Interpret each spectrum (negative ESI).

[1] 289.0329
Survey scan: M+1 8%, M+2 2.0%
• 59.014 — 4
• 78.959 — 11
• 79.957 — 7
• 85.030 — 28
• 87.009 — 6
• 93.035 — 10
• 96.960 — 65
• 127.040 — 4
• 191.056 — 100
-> Likely formula C7H15O10P ([M-H]-, ion C7H14O10P-). RT 0.6 min. Energy setting: 60.
Structure candidates for C7H15O10P [M-H]-, most likely first: O=C(O)C(O)CC(O)C(O)C(O)COP(=O)(O)O (in silico), p=0.07; CC(O)(C(=O)O)C(O)C(O)C(O)COP(=O)(O)O (in silico), p=0.05; something else, p=0.88
Peaks: 59.014 C2H3O2-; 78.959 O3P-; 85.030 C4H5O2-; 87.009 C3H3O3-; 93.035 C6H5O- loss of CH9O9P; 191.056 C7H11O6- loss of H3PO4

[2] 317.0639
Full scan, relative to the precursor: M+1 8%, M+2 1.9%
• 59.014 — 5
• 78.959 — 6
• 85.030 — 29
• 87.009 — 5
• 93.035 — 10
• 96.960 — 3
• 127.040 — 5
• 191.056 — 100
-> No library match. Tentative formulas, best first: C9H18O10P-, score 0.84. Top candidate: [M-H]- of C9H19O10P. Assuming C9H18O10P-: fragments: 191.056 C7H11O6-, 127.040 C6H7O3-, 93.035 C6H5O-, 87.009 C3H3O3-, 85.030 C4H5O2-, 78.959 O3P-, 59.014 C2H3O2-. RT 0.6 min. Energy setting: 60.

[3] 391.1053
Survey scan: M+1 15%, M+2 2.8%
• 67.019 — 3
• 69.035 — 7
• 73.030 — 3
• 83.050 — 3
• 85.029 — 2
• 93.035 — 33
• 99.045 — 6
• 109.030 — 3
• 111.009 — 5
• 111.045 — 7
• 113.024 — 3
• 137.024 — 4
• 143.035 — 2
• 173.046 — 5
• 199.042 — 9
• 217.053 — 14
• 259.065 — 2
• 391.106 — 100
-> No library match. Formula: undetermined. Low-mass fragments fit 173.046 C7H9O5-, 143.035 C6H7O4-, 113.024 C5H5O3-, 111.045 C6H7O2-, 111.009 C5H3O3-, 109.030 C6H5O2-, 99.045 C5H7O2-, 93.035 C6H5O-, 85.029 C4H5O2-, 83.050 C5H7O-, 73.030 C3H5O2-, 69.035 C4H5O-, 67.019 C4H3O-. RT 0.6 min. Energy setting: 60.

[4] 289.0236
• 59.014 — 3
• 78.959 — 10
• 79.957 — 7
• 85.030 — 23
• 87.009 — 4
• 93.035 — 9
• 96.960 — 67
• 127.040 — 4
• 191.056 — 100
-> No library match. Tentative formulas, best first: C7H13O10S-, score 0.69. Top candidate: [M-H]- of C7H14O10S. Assuming C7H13O10S-: fragment formulas: 191.056 C7H11O6-, 127.040 C6H7O3-, 96.960 HO4S-, 93.035 C6H5O-, 87.009 C3H3O3-, 85.030 C4H5O2-. The spectrum may be mixed. RT 0.6 min. Energy setting: 60.

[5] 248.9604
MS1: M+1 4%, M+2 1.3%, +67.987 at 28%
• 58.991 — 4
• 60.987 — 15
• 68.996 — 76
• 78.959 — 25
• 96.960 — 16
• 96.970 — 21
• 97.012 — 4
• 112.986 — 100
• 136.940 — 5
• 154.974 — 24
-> Likely inorganic or metal-containing ion. RT 0.5 min. Energy setting: 60.

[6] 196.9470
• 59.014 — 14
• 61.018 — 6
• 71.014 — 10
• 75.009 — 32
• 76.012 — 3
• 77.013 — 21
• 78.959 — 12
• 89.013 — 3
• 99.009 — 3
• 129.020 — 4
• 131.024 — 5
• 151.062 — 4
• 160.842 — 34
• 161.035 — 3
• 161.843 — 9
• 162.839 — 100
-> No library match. Formula: undetermined. The spectrum may be mixed. RT 0.5 min. Energy setting: 60.

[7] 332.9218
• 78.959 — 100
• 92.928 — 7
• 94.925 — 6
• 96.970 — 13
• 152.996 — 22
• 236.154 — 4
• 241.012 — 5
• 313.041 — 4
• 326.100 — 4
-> Likely inorganic or metal-containing ion. RT 0.5 min. Energy setting: 60.

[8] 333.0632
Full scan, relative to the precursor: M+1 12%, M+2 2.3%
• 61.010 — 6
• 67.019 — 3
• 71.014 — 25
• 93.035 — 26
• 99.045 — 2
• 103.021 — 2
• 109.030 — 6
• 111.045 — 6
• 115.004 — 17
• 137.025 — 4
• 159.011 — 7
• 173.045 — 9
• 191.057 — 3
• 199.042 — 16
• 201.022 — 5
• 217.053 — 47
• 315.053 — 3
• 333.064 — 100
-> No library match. Formula: undetermined. Precursor loses C5H8O4 to 201.022. Low-mass fragments fit 115.004 C4H3O4-, 111.045 C6H7O2-, 109.030 C6H5O2-, 93.035 C6H5O-, 71.014 C3H3O2-, 67.019 C4H3O-. RT 0.6 min. Energy setting: 60.

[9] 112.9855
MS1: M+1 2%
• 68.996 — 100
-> Likely Trifluoroacetic acid, O=C(O)C(F)(F)F (C2HF3O2, [M-H]-). Likely class: Carboxylic acids and derivatives. A better scan would help confirm this. RT 0.6 min. Energy setting: 60.
Structure candidates for C2HF3O2 [M-H]-, most likely first: Trifluoroacetic acid, O=C(O)C(F)(F)F, p=0.77; something else, p=0.23
Peaks: 68.996 CF3- loss of CO2

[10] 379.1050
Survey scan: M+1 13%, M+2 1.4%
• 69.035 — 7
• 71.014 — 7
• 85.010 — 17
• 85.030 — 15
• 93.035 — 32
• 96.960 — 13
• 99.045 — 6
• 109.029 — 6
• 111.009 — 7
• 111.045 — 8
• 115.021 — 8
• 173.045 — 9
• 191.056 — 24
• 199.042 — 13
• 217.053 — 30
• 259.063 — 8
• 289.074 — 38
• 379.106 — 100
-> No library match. Formula: undetermined. Precursor loses C6H10O5 to 217.053, C6H12O6 to 199.042. Low-mass fragments fit 111.045 C6H7O2-, 111.009 C5H3O3-, 109.029 C6H5O2-, 99.045 C5H7O2-, 93.035 C6H5O-, 85.030 C4H5O2-, 71.014 C3H3O2-, 69.035 C4H5O-. RT 0.6 min. Energy setting: 60.

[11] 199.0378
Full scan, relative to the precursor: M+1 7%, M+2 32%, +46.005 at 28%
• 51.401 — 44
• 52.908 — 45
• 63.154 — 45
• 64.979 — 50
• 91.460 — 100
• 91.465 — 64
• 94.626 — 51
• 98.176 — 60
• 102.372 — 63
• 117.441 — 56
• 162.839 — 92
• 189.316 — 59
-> Tentative composition C6H12ClO5-. Much of the strong signal is not assigned to this ion. RT 0.5 min. Energy setting: 60.

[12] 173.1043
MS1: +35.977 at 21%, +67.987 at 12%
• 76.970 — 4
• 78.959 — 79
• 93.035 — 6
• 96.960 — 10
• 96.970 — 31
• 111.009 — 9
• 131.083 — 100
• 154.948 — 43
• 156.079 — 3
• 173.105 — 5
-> Likely Arginine, NC(N)=NCCCC(N)C(=O)O (C6H14N4O2, [M-H]-). Much of the strong signal is not assigned to this ion. RT 0.5 min. Energy setting: 60.

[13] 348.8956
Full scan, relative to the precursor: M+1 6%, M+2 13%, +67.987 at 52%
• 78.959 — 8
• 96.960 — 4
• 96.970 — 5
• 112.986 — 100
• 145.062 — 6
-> Reads as salt cluster ion (C5H3O8F3NaK2-). RT 0.5 min. Energy setting: 60.

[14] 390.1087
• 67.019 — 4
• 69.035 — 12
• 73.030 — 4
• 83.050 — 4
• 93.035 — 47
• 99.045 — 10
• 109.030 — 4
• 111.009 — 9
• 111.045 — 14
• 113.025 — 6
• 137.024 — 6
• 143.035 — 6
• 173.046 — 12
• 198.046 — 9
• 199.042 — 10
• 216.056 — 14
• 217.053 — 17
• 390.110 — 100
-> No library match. Formula: undetermined. Low-mass fragments fit 173.046 C7H9O5-, 143.035 C6H7O4-, 113.025 C5H5O3-, 111.045 C6H7O2-, 111.009 C5H3O3-, 109.030 C6H5O2-, 99.045 C5H7O2-, 93.035 C6H5O-, 83.050 C5H7O-, 73.030 C3H5O2-, 69.035 C4H5O-, 67.019 C4H3O-. RT 0.6 min. Energy setting: 60.

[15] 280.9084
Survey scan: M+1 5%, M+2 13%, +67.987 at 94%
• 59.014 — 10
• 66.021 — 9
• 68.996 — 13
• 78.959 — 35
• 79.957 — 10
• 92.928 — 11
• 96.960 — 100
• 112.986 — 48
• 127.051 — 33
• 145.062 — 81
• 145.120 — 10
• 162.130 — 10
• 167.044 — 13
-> Likely inorganic or metal-containing ion. RT 0.5 min. Energy setting: 60.

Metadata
MS platform: Thermo Q Exactive Orbitrap
Preparation in this study: Freeze-dried leaf powder extracted with cold 80% ethanol, sonicated, dried and reconstituted in 50% methanol; UHPLC BEH C18 with water/methanol 0.1% formic acid gradient, Q Exactive Orbitrap, positive and negative modes.
Run details: method: negative mode; run type: pooled QC; material: Plant; chromatography: Reversed phase; ACQUITY UPLC BEH C18 (100 x 2.1mm,1.7um)
Dataset: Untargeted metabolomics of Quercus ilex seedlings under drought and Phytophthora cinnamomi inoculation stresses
